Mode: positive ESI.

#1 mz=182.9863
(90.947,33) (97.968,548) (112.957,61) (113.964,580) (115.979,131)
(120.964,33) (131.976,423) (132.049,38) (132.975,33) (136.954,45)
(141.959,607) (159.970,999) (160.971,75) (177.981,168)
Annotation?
Reads as inorganic or metal-containing ion. Estimated probability 0.80. Eluted at 32 s.

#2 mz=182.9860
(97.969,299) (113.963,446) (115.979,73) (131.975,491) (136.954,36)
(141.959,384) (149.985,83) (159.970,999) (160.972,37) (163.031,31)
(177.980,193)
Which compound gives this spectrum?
Reads as inorganic or metal-containing ion. Estimated probability 0.80. Eluted at 33 s.

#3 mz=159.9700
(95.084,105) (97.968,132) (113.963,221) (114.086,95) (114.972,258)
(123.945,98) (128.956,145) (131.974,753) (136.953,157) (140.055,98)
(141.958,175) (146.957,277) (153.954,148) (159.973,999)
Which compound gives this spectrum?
Reads as inorganic or metal-containing ion. Estimated probability 0.80. Eluted at 33 s.

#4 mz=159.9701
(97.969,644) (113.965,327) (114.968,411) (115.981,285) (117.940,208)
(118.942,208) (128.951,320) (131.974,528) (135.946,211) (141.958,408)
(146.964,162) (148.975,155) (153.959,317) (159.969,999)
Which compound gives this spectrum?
Reads as inorganic or metal-containing ion. Estimated probability 0.80. Eluted at 34 s.

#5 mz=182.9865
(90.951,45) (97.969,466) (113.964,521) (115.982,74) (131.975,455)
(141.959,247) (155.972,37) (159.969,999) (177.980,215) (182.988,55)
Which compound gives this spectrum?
Reads as inorganic or metal-containing ion. Estimated probability 0.80. Eluted at 35 s.

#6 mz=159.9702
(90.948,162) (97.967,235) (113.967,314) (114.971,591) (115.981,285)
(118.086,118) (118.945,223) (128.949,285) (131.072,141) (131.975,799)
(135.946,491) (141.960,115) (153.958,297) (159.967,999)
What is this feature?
Reads as inorganic or metal-containing ion. Estimated probability 0.80. Eluted at 35 s.

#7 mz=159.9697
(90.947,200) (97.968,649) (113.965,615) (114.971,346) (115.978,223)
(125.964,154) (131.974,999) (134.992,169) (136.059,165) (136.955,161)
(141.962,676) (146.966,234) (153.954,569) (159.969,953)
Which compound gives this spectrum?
Reads as inorganic or metal-containing ion. A better scan would help confirm this. Estimated probability 0.78. Eluted at 36 s.

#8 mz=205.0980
(115.057,96) (117.063,40) (118.065,104)[C8H8N+ (piece *c1c[nH]c2ccccc12)] (128.952,40) (132.080,37)
(144.080,82)[C10H10N+ (CH3NO2 lost)] (146.061,271)[C9H8NO+ (C2H5NO lost)] (159.092,47)[C10H11N2+ tryptophan immonium] (170.064,50) (181.947,30)
(188.072,999)[C11H10NO2+ (NH3 lost)] (189.072,103) (205.097,39)[C11H13N2O2+ (precursor)]
What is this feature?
Likely Tryptophan, NC(Cc1c[nH]c2ccccc12)C(=O)O (C11H12N2O2, [M+H]+). Estimated probability 0.82. Eluted at 39 s.
Candidates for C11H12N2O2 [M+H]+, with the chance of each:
- 82% Tryptophan, NC(Cc1c[nH]c2ccccc12)C(=O)O
- 18% not listed

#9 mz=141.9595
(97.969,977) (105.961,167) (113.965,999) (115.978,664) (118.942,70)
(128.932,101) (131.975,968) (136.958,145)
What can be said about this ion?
Reads as inorganic or metal-containing ion. Estimated probability 0.80. Eluted at 41 s.

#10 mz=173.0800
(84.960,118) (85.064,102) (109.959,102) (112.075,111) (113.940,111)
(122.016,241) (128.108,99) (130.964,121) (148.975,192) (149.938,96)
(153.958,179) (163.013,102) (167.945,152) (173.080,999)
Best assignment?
Ion formula probably C6H14NaO4+. Another ion of the same compound would help confirm this. Much of the strong signal is not assigned to this ion. Eluted at 43 s.

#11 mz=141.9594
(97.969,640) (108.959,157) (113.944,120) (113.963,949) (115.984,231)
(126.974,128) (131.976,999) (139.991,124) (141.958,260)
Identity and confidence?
Reads as inorganic or metal-containing ion. Estimated probability 0.80. Eluted at 44 s.

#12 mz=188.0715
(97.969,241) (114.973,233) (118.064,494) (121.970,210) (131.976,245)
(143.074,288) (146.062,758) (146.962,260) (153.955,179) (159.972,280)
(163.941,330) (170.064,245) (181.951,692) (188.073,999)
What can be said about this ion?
Ion formula probably C11H10NO2+. Much of the strong signal is not assigned to this ion. Eluted at 44 s.

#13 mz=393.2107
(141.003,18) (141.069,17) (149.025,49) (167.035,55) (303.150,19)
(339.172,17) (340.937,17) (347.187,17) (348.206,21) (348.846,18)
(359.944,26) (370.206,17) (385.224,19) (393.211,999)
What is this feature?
Ion formula probably C16H34NaO9+. Another ion of the same compound would help confirm this. Eluted at 44 s.

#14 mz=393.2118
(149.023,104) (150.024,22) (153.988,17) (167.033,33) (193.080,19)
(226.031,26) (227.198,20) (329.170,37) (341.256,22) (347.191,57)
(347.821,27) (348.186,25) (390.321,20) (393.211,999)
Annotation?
Ion formula probably C16H34NaO9+. Another ion of the same compound would help confirm this. Eluted at 45 s.

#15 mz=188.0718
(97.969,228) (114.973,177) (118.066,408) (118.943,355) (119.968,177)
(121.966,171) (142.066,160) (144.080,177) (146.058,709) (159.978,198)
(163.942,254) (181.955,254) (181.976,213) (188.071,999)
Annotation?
The ion is C11H10NO2+. Much of the strong signal is not assigned to this ion. Eluted at 46 s.

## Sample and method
Organism: Homo sapiens
Acquired on: maXis
Study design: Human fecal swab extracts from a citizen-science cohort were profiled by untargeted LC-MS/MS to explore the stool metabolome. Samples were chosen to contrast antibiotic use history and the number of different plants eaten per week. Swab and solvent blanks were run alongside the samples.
Material: feces (swab extract)
Extract: 90% ethanol
Project: AMG 500 09202016
